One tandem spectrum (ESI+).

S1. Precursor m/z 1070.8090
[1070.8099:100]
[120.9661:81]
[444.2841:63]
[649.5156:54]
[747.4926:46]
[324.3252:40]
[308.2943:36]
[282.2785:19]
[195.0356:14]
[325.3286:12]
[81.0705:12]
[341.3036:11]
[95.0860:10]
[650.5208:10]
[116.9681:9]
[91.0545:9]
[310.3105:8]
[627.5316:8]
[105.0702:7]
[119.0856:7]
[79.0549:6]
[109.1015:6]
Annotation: By mass alone: 119.0856 C9H11+, 109.1015 C8H13+, 105.0702 C8H9+, 95.0860 C7H11+, 91.0545 C7H7+, 81.0705 C6H9+, 79.0549 C6H7+. RT = 1032 s

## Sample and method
Sample origin: Homo sapiens
Mass spectrometer: Q-Exactive MS
Study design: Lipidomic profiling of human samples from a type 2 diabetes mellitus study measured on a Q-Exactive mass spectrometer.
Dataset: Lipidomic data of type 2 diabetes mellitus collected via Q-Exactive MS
